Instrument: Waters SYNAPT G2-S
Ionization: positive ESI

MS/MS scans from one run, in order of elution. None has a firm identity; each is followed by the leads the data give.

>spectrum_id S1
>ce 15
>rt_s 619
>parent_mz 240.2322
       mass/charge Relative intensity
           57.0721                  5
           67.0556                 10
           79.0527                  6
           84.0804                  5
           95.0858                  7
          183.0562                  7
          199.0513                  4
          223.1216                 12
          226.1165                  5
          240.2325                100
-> Best ion formula, uncertain: C15H30NO+. This scan alone may not settle the call.

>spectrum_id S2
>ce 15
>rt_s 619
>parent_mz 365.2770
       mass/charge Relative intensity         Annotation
          240.2289                 77        C15H30NO+
          241.2371                 22
          262.2188                 19
          263.2161                 21
          307.2690                 51 C17H36N2NaO+ (loss of C2H2O2)
          307.2768                 43
          308.2754                 57
          315.0302                 20
          350.4312                 21
          365.2780                100 C19H38N2NaO3+ (precursor)
-> Likely Lauramidopropyl betaine, CCCCCCCCCCCC(=O)NCCC[N+](C)(C)CC(=O)[O-] or a close isomer (C19H38N2O3, [M+Na]+).
Candidates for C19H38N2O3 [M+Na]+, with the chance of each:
Lauramidopropyl betaine, CCCCCCCCCCCC(=O)NCCC[N+](C)(C)CC(=O)[O-], p=0.87
other, p=0.13

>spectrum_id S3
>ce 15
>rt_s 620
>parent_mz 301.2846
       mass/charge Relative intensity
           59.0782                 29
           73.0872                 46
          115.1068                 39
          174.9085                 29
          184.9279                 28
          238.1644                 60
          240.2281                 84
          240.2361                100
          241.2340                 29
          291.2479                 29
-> The ion is C17H37N2O2+. This scan alone may not settle the call. Some main peaks are unassigned, so the spectrum may be mixed.

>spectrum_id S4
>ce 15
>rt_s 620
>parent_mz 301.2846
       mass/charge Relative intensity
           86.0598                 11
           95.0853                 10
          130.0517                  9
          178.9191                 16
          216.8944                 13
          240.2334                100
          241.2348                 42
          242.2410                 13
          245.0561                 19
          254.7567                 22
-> The ion is C17H37N2O2+. This scan alone may not settle the call. Some main peaks are unassigned, so the spectrum may be mixed.

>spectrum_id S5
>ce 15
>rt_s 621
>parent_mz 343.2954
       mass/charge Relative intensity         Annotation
           61.0511                  5
           70.9127                  4
           90.0199                  3
          101.0497                  4
          203.8531                  4
          205.9937                  3
          235.1994                  4      C11H27N2O3+
          240.2322                100        C15H30NO+
          241.2350                 29
          259.9218                  4
-> Best ion formula, uncertain: C19H39N2O3+. Class: Carboxylic acids and derivatives.

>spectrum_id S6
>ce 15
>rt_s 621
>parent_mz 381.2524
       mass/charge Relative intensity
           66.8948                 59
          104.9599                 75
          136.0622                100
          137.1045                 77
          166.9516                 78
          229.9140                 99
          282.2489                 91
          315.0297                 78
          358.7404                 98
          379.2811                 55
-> Best ion formula, uncertain: C19H38KN2O3+. Another ion of the same compound would help confirm this. Some main peaks are unassigned, so the spectrum may be mixed.

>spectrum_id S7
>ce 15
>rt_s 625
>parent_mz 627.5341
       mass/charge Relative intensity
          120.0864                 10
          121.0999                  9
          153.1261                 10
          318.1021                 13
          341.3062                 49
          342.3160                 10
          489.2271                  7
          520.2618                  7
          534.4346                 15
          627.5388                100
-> Best ion formula, uncertain: C41H71O4+. The call may need more than this one scan.

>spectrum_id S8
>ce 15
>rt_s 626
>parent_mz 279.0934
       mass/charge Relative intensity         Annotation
          105.0699                  6
          157.0035                 11
          171.0372                  9
          173.0522                 14
          183.0350                  9
          201.0457                100 C12H10OP+ (*P(=O)(c1ccccc1)c1ccccc1)
          224.1374                  7
          228.1138                 24
          272.1163                  7
          279.0955                 71
-> Likely Triphenylphosphine oxide, O=P(c1ccccc1)(c1ccccc1)c1ccccc1 (C18H15OP, [M+H]+). Class: Benzene and substituted derivatives.
Candidates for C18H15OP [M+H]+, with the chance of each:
Triphenylphosphine oxide, O=P(c1ccccc1)(c1ccccc1)c1ccccc1, p=0.87
other, p=0.13

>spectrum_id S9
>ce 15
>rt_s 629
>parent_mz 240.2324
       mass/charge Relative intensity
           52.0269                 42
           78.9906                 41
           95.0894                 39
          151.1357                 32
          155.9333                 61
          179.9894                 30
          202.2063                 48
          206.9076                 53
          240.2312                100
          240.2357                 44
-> Best ion formula, uncertain: C15H30NO+. This scan alone may not settle the call. Some main peaks are unassigned, so the spectrum may be mixed.

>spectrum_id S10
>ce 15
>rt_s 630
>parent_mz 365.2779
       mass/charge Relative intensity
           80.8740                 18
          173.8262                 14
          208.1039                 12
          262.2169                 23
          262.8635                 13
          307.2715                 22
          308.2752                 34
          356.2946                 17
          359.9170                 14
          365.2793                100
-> Best ion formula, uncertain: C19H38N2NaO3+. This scan alone may not settle the call.

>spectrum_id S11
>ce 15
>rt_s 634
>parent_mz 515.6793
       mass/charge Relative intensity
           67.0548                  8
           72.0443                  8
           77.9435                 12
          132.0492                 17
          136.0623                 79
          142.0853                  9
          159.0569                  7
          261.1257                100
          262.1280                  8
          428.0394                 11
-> Likely multiply charged ion. Another ion of the same compound would help confirm this.

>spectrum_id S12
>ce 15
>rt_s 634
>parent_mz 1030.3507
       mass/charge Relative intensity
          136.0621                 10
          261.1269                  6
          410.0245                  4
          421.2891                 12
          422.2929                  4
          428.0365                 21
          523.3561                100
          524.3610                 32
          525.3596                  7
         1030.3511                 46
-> The ion is C39H67N7O17P3S+. Some main peaks are unassigned, so the spectrum may be mixed.

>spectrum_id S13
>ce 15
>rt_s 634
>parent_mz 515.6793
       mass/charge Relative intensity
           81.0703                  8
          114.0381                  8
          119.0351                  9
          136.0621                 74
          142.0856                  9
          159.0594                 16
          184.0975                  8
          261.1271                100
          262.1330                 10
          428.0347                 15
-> Likely multiply charged ion. Another ion of the same compound would help confirm this.

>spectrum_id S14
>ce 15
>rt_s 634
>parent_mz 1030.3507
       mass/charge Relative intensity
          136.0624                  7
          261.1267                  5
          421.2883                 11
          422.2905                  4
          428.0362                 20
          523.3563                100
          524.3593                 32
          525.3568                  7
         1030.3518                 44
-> The ion is C39H67N7O17P3S+. Some main peaks are unassigned, so the spectrum may be mixed.

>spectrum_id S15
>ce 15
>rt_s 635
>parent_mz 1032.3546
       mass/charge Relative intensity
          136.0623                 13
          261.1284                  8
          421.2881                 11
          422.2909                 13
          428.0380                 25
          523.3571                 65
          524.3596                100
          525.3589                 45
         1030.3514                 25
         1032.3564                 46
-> The ion is C39H67N7O17P3S+. What was isolated is the M+2 isotope of that ion.

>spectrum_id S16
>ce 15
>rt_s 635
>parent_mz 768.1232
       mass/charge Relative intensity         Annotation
          132.0486                  6        C5H10NOS+
          136.0620                 15
          159.0584                  4       C6H11N2OS+
          243.1178                  4
          261.1268                100
          262.1298                 16
          428.0359                 19
          768.1210                 22 C21H37N7O16P3S+ (precursor)
-> Likely formula C21H36N7O16P3S ([M+H]+, ion C21H37N7O16P3S+). Class: Purine nucleotides.
Candidates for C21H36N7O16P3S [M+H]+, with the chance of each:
Coenzyme a, CC(C)(COP(=O)(O)OP(=O)(O)OCC1OC(n2cnc3c(N)ncnc32)C(O)C1OP(=O)(O)O)C(O)C(=O)NCCC(=O)NCCS, p=0.30
other, p=0.70

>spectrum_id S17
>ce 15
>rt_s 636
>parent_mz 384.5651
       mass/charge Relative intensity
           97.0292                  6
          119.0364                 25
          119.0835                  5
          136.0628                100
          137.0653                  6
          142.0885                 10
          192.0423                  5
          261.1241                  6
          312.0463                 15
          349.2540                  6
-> Likely multiply charged ion. Another ion of the same compound would help confirm this.

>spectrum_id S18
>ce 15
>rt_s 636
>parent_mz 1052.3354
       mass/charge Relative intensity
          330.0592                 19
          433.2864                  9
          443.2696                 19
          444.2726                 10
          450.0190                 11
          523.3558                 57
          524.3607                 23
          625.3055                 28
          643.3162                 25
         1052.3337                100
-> Best ion formula, uncertain: C39H66N7NaO17P3S+. Class: Fatty Acyls.

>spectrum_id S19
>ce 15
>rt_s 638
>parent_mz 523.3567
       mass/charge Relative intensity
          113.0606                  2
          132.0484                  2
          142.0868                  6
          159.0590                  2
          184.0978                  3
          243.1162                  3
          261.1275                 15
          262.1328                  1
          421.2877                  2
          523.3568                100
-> Ranked ion formulas (unconfirmed): C29H51N2O4S+ (100% of fragment height).

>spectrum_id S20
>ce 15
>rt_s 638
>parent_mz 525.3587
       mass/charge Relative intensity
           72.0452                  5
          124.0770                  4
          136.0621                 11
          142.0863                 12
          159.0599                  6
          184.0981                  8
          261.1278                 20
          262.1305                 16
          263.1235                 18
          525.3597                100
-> Unassigned.

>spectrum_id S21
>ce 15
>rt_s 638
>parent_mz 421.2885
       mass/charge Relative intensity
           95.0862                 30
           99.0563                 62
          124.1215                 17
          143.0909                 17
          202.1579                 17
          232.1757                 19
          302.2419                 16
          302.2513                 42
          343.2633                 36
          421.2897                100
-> Unassigned.

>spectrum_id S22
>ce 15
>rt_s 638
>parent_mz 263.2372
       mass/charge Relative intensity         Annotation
           65.0530                 28
           81.0706                 63            C6H9+
           92.0496                 48
           95.0864                 26           C7H11+
          107.0832                100           C8H11+
          178.1053                 56
          223.1112                 46
-> Best ion formula, uncertain: C18H31O+. The call may need more than this one scan.

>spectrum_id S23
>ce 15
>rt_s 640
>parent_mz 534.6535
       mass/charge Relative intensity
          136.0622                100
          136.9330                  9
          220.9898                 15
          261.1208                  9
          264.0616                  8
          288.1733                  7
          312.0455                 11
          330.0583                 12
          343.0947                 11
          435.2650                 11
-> Likely multiply charged ion. Another ion of the same compound would help confirm this.

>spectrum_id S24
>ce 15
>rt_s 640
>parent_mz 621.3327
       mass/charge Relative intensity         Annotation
          142.0868                 12        C7H12NO2+
          205.0213                  8
          261.1257                 44
          262.1293                 16
          359.1042                  7
          433.2820                  8
          523.3572                100 C29H51N2O4S+ (loss of H3PO4)
          524.3512                  7
          524.3643                 13
          621.3273                  6 C29H54N2O8PS+ (precursor)
-> [M+H]+ of C29H53N2O8PS; a weak lead is CCCCCC=CCC=CCCCCCCCC(=O)SCCNC(=O)CCNC(=O)C(O)C(C)(C)COP(=O)(O)O or something close to it. Class: Carboxylic acids and derivatives.
Candidates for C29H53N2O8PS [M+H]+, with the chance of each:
CCCCCC=CCC=CCCCCCCCC(=O)SCCNC(=O)CCNC(=O)C(O)C(C)(C)COP(=O)(O)O, p=0.40
other, p=0.60

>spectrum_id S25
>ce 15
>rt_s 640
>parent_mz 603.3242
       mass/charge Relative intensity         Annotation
          109.1017                 55           C8H13+
          167.0896                 19
          222.0536                 27
          264.0595                 86
          341.0809                 26
          341.0933                100
          464.6911                 25
          469.4138                 20
          505.3427                 30 C29H49N2O3S+ (loss of H3PO4)
          603.3304                 23
-> [M+H-H2O]+ of C29H53N2O8PS; a weak lead is CCCCCC=CCC=CCCCCCCCC(=O)SCCNC(=O)CCNC(=O)C(O)C(C)(C)COP(=O)(O)O or something close to it. Another ion of the same compound would help confirm this.

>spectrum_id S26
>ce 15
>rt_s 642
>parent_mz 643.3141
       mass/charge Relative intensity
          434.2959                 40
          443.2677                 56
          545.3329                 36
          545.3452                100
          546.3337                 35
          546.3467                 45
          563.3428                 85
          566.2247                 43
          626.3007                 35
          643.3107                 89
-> [M+Na]+ of C29H53N2O8PS; a weak lead is CCCCCC=CCC=CCCCCCCCC(=O)SCCNC(=O)CCNC(=O)C(O)C(C)(C)COP(=O)(O)O or something close to it. Class: Carboxylic acids and derivatives. Another ion of the same compound would help confirm this.

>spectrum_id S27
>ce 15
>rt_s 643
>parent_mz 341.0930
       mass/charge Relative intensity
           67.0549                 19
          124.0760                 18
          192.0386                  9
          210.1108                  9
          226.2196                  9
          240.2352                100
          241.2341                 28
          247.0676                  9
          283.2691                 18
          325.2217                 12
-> No annotation.

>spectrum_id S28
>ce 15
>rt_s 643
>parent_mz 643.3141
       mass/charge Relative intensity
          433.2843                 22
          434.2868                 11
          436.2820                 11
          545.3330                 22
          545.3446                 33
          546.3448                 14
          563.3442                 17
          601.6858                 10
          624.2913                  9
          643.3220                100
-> Mass differences fit HPO3 to 563.3442, H3PO4 to 545.3330.

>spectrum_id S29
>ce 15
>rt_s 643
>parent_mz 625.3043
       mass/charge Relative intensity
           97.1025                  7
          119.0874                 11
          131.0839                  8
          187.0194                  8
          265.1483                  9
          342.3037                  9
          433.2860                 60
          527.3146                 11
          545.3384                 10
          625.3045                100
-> No confident match or formula.

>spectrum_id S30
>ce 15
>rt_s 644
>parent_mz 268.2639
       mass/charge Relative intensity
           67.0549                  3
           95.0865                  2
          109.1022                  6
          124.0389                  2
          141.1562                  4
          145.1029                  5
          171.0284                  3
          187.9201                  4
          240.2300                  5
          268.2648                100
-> Best ion formula, uncertain: C17H34NO+. This scan alone may not settle the call.
